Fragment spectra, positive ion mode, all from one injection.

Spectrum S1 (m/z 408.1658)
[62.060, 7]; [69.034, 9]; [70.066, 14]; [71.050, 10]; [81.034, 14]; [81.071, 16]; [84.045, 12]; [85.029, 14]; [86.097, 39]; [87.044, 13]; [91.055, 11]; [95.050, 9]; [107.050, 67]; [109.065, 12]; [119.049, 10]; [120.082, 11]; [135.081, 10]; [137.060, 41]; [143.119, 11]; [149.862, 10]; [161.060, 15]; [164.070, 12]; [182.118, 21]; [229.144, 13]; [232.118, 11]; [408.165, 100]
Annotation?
Small ions: 143.119 C7H15N2O+, 135.081 C9H11O+, 119.049 C8H7O+, 109.065 C7H9O+, 107.050 C7H7O+, 95.050 C6H7O+, 91.055 C7H7+, 87.044 C4H7O2+, 86.097 C5H12N+, 85.029 C4H5O2+, 84.045 C4H6NO+, 81.071 C6H9+, 81.034 C5H5O+, 71.050 C4H7O+, 70.066 C4H8N+, 69.034 C4H5O+, 62.060 C2H8NO+. No confident formula. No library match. Retention time: 9.6 min.

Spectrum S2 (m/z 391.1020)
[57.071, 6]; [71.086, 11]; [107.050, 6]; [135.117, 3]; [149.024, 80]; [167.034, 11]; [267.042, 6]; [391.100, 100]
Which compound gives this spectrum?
Ion C17H20NaO9+, likely [M+Na]+ of C17H20O9; structure open. This ion alone may not settle the call. Estimated probability 0.79. Retention time: 9.3 min.
Fragment ions: 57.071 C4H9+; 71.086 C5H11+; 107.050 C7H7O+; 149.024 C8H5O3+; 167.034 C8H7O4+; 391.100 precursor

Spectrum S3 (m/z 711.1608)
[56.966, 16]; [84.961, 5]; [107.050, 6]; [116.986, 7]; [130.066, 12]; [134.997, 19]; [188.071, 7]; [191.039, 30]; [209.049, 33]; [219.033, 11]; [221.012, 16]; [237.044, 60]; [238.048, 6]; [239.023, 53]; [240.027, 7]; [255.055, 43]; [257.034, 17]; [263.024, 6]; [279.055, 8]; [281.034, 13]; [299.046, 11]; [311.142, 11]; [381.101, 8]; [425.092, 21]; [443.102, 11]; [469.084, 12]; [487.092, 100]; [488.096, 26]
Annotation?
Small ions: 130.066 C9H8N+, 107.050 C7H7O+. No confident formula. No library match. Retention time: 9.3 min.

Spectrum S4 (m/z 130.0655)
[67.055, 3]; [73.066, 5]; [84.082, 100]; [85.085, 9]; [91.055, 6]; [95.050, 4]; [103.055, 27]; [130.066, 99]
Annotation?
Ion formula probably C9H8N+. The call may need more than this one scan. Retention time: 9.3 min.

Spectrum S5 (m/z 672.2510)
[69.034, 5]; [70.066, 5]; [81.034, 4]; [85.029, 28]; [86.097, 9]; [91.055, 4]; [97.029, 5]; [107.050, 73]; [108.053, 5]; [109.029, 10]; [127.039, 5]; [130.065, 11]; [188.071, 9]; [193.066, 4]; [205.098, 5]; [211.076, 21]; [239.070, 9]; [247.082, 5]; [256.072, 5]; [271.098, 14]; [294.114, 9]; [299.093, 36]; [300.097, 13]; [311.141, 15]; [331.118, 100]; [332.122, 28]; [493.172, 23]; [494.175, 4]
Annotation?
Ion C30H42NO16+, likely [M+NH4]+ of C30H38O16; structure open. Class: Organooxygen compounds. Estimated probability 0.96. Retention time: 9.3 min.
Fragment ions: 69.034 C4H5O+; 81.034 C5H5O+; 85.029 C4H5O2+; 97.029 C5H5O2+; 107.050 C7H7O+; 109.029 C6H5O2+; 127.039 C6H7O3+; 188.071 C11H10NO2+; 211.076 C14H11O2+; 247.082 C10H15O7+; 271.098 C16H15O4+; 294.114 C18H16NO3+; 299.093 C17H15O5+; 493.172 C24H29O11+

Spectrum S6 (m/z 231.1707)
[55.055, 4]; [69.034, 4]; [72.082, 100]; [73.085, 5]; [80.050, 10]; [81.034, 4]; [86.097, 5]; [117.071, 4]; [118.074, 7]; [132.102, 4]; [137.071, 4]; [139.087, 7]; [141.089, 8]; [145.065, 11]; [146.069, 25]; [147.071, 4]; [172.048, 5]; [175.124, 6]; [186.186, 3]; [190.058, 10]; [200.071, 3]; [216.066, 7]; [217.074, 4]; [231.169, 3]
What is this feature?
Ion C11H23N2O3+, likely [M+H]+ of C11H22N2O3; structure open. Class: Carboxylic acids and derivatives. Estimated probability 0.85. Retention time: 9.2 min.
Possible structures for C11H22N2O3 [M+H]+ (probability): Valylleucine, CC(C)CC(NC(=O)C(N)C(C)C)C(=O)O: 0.08; ValylIsoleucine, CCC(C)C(NC(=O)C(N)C(C)C)C(=O)O: 0.06; not listed: 0.86
Fragment ions: 69.034 C4H5O+; 72.082 C4H10N+; 80.050 C5H6N+; 81.034 C5H5O+; 86.097 C5H12N+; 231.169 precursor

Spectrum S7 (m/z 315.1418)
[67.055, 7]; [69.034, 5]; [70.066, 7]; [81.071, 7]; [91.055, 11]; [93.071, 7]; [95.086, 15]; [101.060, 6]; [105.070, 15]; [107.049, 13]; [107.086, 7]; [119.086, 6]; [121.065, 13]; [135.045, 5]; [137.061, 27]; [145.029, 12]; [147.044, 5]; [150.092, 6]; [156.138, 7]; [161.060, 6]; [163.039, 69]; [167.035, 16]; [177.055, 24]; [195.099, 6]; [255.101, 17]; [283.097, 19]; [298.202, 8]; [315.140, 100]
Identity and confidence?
Small ions: 150.092 C9H12NO+, 137.061 C8H9O2+, 121.065 C8H9O+, 119.086 C9H11+, 107.086 C8H11+, 107.049 C7H7O+, 105.070 C8H9+, 101.060 C5H9O2+, 95.086 C7H11+, 93.071 C7H9+, 91.055 C7H7+, 81.071 C6H9+, 70.066 C4H8N+, 69.034 C4H5O+, 67.055 C5H7+. No confident formula. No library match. Retention time: 9.6 min.

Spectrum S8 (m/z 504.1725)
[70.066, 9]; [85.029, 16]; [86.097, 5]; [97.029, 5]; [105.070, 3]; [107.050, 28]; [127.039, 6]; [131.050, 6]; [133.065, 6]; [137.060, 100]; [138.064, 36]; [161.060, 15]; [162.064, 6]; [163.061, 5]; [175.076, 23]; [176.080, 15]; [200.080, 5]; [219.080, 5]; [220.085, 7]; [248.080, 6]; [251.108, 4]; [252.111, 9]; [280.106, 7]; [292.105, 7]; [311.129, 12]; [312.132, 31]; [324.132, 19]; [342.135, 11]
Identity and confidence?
Small ions: 163.061 C6H11O5+, 127.039 C6H7O3+, 107.050 C7H7O+, 97.029 C5H5O2+, 86.097 C5H12N+, 85.029 C4H5O2+. No confident formula. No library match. Retention time: 9.4 min.

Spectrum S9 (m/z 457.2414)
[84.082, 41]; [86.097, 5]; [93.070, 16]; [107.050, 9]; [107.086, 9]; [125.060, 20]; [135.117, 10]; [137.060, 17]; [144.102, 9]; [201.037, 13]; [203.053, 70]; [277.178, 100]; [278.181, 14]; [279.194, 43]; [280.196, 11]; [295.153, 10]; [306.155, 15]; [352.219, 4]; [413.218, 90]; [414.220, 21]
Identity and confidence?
Losses from the precursor: C6H12O6 to 277.178. Small ions: 144.102 C7H14NO2+, 137.060 C8H9O2+, 125.060 C7H9O2+, 107.086 C8H11+, 107.050 C7H7O+, 93.070 C7H9+, 86.097 C5H12N+, 84.082 C5H10N+. No confident formula. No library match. Retention time: 9.7 min.

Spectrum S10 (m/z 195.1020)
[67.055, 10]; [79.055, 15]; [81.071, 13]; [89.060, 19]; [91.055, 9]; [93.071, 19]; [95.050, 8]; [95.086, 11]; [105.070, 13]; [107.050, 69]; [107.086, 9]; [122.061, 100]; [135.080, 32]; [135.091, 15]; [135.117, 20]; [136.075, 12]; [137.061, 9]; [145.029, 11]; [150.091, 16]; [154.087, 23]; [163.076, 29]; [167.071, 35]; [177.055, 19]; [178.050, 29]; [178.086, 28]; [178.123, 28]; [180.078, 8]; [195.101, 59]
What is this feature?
Losses from the precursor: C2H4 to 167.071, CH4O to 163.076, C2H4O2 to 135.080. Small ions: 154.087 C8H12NO2+, 137.061 C8H9O2+, 135.117 C10H15+, 122.061 C7H8NO+, 107.086 C8H11+, 107.050 C7H7O+, 105.070 C8H9+, 95.086 C7H11+, 95.050 C6H7O+, 93.071 C7H9+, 91.055 C7H7+, 89.060 C4H9O2+, 81.071 C6H9+, 79.055 C6H7+. No confident formula. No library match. Retention time: 9.5 min.

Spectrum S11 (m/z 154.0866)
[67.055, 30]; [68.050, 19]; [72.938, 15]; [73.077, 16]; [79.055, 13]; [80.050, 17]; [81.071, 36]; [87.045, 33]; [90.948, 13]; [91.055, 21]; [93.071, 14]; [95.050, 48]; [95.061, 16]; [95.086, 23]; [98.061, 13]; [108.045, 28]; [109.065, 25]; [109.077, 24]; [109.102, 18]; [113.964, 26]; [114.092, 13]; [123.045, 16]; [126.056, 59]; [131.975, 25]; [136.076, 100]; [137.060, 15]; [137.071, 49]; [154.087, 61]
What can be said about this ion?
Ion C8H12NO2+, likely [M+H]+ of C8H11NO2; structure open. Estimated probability 0.84. Retention time: 9.2 min.
Fragment ions: 67.055 C5H7+; 68.050 C4H6N+; 79.055 C6H7+; 80.050 C5H6N+; 81.071 C6H9+; 87.045 C4H7O2+; 91.055 C7H7+; 93.071 C7H9+; 95.050 C6H7O+; 95.086 C7H11+; 98.061 C5H8NO+; 108.045 C6H6NO+; 109.065 C7H9O+; 123.045 C7H7O2+; 126.056 C6H8NO2+; 136.076 C8H10NO+; 137.060 C8H9O2+; 154.087 precursor

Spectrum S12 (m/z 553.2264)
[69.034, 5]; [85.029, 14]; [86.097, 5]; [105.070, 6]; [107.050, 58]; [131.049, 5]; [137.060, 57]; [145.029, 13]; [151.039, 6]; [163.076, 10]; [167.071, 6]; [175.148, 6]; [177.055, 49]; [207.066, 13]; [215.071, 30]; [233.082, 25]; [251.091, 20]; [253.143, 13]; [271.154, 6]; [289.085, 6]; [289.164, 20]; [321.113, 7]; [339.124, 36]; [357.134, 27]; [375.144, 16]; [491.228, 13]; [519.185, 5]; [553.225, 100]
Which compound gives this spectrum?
Small ions: 137.060 C8H9O2+, 131.049 C9H7O+, 107.050 C7H7O+, 105.070 C8H9+, 86.097 C5H12N+, 85.029 C4H5O2+, 69.034 C4H5O+. No confident formula. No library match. Retention time: 9.7 min.

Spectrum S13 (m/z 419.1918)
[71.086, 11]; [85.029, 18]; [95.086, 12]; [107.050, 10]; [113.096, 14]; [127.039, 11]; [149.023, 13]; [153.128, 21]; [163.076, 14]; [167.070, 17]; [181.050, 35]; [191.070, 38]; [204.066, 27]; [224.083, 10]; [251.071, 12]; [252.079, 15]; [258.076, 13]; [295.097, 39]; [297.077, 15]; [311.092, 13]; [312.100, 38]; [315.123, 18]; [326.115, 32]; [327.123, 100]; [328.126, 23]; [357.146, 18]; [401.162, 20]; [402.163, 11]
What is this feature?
Losses from the precursor: C12H20O10 to 95.086. Small ions: 127.039 C6H7O3+, 113.096 C7H13O+, 107.050 C7H7O+, 95.086 C7H11+, 85.029 C4H5O2+, 71.086 C5H11+. No confident formula. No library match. Retention time: 9.7 min.

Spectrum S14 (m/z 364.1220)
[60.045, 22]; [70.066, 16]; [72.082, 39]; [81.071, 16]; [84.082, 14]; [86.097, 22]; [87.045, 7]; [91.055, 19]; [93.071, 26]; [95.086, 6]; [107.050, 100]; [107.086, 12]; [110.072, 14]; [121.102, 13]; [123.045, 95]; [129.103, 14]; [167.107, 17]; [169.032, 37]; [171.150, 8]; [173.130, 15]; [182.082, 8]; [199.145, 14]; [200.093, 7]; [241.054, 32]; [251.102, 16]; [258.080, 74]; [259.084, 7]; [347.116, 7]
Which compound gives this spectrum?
Small ions: 173.130 C8H17N2O2+, 129.103 C6H13N2O+, 123.045 C7H7O2+, 121.102 C9H13+, 110.072 C5H8N3+, 107.086 C8H11+, 107.050 C7H7O+, 95.086 C7H11+, 93.071 C7H9+, 91.055 C7H7+, 87.045 C4H7O2+, 86.097 C5H12N+, 84.082 C5H10N+, 81.071 C6H9+, 72.082 C4H10N+, 70.066 C4H8N+. No confident formula. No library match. Retention time: 9.2 min.

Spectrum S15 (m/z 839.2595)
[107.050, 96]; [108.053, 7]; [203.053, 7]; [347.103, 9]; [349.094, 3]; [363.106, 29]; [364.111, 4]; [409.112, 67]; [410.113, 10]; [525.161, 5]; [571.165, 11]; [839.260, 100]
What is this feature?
Ion formula probably C36H48NaO21+. Estimated probability 0.51. Retention time: 9.4 min.
Fragment ions: 107.050 C7H7O+; 203.053 C6H12NaO6+; 363.106 C16H20NaO8+; 409.112 C17H22NaO10+; 525.161 C22H30NaO13+; 571.165 C23H32NaO15+; 839.260 precursor

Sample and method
Source: Cyrtopodium glutiniferum
Acquired on: Q Exactive Plus
Preparation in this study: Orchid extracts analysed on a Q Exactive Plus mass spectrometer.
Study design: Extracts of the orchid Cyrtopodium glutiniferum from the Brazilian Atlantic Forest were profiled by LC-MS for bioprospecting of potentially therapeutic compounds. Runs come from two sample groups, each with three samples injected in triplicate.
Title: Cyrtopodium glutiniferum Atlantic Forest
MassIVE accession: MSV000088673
